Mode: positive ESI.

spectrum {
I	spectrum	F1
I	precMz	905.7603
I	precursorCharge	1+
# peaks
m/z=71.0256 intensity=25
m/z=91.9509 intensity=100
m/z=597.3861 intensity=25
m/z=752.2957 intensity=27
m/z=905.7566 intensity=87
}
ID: Ion formula probably C57H102NaO6+. Another ion of the same compound would help confirm this. Some main peaks are unassigned, so the spectrum may be mixed. tR 1409 s. CE 27.5.

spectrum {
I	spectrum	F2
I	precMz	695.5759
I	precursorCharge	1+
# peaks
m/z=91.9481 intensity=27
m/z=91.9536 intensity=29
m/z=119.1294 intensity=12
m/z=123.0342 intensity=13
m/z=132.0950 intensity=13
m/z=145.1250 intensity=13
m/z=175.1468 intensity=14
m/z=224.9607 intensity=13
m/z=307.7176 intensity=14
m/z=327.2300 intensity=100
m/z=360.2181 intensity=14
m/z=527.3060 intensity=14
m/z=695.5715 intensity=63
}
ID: Composition C47H76NaO2+; not identified further. Another ion of the same compound would help confirm this. tR 1440 s. CE 27.5.

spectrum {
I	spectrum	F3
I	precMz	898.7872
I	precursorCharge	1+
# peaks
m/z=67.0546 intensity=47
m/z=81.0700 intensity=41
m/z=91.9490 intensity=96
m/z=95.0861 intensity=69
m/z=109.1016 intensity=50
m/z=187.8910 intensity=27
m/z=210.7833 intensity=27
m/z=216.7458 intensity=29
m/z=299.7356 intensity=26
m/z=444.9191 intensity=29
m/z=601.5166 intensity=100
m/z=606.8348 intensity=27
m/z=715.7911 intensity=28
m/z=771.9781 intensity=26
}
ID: Ion formula probably C57H104NO6+. Likely class: Glycerolipids. tR 1448 s. CE 27.5.
Annotated peaks: m/z 67.0546 C5H7+ | m/z 81.0700 C6H9+ | m/z 95.0861 C7H11+ | m/z 109.1016 C8H13+ | m/z 601.5166 C39H69O4+

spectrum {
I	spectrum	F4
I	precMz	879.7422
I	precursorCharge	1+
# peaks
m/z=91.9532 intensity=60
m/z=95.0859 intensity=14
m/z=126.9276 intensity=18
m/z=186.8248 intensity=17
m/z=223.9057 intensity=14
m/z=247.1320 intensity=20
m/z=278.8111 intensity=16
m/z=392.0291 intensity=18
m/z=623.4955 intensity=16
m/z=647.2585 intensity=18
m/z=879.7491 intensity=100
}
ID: Composition C55H100NaO6+; not identified further. Another ion of the same compound would help confirm this. tR 1448 s. CE 27.5.

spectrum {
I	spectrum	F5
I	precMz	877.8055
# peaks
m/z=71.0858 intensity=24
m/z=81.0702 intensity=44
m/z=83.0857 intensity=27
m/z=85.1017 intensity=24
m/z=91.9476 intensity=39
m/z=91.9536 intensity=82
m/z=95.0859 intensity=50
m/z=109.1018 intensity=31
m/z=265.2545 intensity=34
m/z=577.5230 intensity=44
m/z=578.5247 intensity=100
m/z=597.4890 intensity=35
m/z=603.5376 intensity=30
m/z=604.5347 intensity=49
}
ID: Ion formula probably C55H106NO6+. Likely class: Glycerolipids. The selected precursor is its M+1 isotope peak. tR 1448 s. CE 27.5.

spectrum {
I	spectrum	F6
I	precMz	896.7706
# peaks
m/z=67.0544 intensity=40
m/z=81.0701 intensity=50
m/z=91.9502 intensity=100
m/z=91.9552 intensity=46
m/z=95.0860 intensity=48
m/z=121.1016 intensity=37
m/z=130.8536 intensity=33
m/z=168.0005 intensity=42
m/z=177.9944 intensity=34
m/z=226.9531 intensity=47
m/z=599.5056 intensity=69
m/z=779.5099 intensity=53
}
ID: Ion formula probably C57H102NO6+. Some main peaks are unassigned, so the spectrum may be mixed. tR 1448 s. CE 27.5.

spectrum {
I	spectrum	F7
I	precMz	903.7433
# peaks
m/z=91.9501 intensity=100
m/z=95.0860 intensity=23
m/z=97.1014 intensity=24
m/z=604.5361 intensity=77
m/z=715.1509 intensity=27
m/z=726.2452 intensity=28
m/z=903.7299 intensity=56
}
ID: Ion formula probably C57H100NaO6+. Another ion of the same compound would help confirm this. The spectrum may be mixed. tR 1449 s. CE 27.5.

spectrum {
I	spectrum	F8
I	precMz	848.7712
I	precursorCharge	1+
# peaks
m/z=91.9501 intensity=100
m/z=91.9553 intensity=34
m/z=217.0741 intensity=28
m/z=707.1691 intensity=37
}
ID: Composition C53H102NO6+; not identified further. This scan alone may not settle the call. Some main peaks are unassigned, so the spectrum may be mixed. tR 1449 s. CE 27.5.

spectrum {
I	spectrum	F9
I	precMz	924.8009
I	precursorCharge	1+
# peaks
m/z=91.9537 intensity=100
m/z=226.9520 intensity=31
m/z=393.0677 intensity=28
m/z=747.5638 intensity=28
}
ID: Ion formula probably C57H107NNaO6+. Another ion of the same compound would help confirm this. Some main peaks are unassigned, so the spectrum may be mixed. tR 1449 s. CE 27.5.

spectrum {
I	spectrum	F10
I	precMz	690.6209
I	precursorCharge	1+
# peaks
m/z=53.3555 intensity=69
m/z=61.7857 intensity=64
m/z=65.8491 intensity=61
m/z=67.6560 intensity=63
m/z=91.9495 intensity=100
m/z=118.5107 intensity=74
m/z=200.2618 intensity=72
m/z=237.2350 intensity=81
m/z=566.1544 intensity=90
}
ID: Ion formula probably C47H80NO2+. Another ion of the same compound would help confirm this. Some main peaks are unassigned, so the spectrum may be mixed. tR 1481 s. CE 27.5.

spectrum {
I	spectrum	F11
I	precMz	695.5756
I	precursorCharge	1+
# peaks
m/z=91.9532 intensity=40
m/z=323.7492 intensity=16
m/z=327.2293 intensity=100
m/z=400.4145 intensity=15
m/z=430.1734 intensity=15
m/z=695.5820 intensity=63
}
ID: Probably CE 20:4, C47H76O2, as [M+Na]+. This scan alone may not settle the call. tR 1484 s. CE 27.5.
Annotated peaks: m/z 327.2293 C20H32NaO2+ | m/z 695.5820 C47H76NaO2+ precursor

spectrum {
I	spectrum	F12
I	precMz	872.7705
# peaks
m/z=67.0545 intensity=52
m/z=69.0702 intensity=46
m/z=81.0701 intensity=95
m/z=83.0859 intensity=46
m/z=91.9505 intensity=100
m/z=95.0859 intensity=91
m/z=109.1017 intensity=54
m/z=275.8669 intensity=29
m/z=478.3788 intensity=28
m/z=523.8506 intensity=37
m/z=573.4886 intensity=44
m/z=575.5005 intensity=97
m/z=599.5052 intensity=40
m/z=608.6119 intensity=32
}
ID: Ion formula probably C55H102NO6+. Likely class: Glycerolipids. tR 1503 s. CE 27.5.
Annotated peaks: m/z 67.0545 C5H7+ | m/z 69.0702 C5H9+ | m/z 81.0701 C6H9+ | m/z 83.0859 C6H11+ | m/z 95.0859 C7H11+ | m/z 109.1017 C8H13+ | m/z 573.4886 C37H65O4+ | m/z 575.5005 C37H67O4+ | m/z 599.5052 C39H67O4+

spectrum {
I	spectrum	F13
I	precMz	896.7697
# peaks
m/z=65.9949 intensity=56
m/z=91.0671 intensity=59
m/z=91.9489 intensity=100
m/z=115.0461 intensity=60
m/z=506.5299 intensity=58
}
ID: Ion formula probably C57H102NO6+. tR 1504 s. CE 27.5.

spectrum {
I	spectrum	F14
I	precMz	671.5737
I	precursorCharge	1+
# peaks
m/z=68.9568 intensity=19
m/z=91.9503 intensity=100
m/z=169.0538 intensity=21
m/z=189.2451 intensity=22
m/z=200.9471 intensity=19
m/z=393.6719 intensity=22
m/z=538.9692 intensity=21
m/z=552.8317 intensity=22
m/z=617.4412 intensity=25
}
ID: Reads as inorganic or metal-containing ion. tR 1504 s. CE 27.5.

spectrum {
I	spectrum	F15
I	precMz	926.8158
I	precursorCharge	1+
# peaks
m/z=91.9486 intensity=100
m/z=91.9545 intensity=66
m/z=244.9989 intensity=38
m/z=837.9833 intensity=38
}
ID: Ion formula probably C59H108NO6+. Some main peaks are unassigned, so the spectrum may be mixed. tR 1504 s. CE 27.5.

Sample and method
Source: Mus musculus
Acquired on: Thermo Q Exactive Orbitrap
Treatment: vehicle
Medium: high-fat diet
Material: blood plasma
Sample: sample source: Plasma; chromatography: Reversed phase; Thermo Acclaim C30 (150 x 2.1mm,3um)
Dataset: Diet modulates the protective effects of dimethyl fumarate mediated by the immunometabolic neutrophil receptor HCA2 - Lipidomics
